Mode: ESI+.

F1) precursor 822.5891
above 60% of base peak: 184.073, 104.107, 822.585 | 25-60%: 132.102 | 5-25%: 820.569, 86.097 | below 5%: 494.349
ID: Fragments with one fitting formula: 132.102 C6H14NO2+, 104.107 C5H14NO+, 86.097 C5H12N+. Possible markers: 104.107 (choline). Formula: undetermined. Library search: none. RT = 20.4 min

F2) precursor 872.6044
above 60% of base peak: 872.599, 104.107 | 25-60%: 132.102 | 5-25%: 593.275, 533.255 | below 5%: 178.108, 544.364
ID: Fragments with one fitting formula: 132.102 C6H14NO2+, 104.107 C5H14NO+. Possible markers: 104.107 (choline). Formula: undetermined. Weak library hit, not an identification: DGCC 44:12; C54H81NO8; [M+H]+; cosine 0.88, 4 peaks. RT = 20.4 min

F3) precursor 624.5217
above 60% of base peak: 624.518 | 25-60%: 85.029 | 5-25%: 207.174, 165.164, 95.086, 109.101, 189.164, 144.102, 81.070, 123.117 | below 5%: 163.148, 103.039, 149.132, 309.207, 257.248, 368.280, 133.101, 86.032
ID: Formula candidates: C37H70NO6+ (score 0.71, explains 97%). Assuming C37H70NO6+: fragments: 368.280 C21H38NO4+, 309.207 C18H29O4+, 257.248 C16H33O2+, 207.174 C14H23O+, 189.164 C14H21+, 165.164 C12H21+, 163.148 C12H19+, 149.132 C11H17+, 133.101 C10H13+, 123.117 C9H15+, 109.101 C8H13+, 103.039 C4H7O3+, 95.086 C7H11+, 85.029 C4H5O2+, 81.070 C6H9+. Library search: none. RT = 20.4 min

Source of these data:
Species: Orbicella faveolata
Mass spectrometer: impact II
Study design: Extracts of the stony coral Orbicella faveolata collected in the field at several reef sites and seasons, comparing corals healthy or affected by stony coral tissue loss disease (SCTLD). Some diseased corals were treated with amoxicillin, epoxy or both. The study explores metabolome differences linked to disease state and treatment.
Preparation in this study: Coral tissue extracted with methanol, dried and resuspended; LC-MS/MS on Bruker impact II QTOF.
Setting: Sand
Material: coral tissue extract
Time: Summer
Health: healthy (SCTLD absent)
Title: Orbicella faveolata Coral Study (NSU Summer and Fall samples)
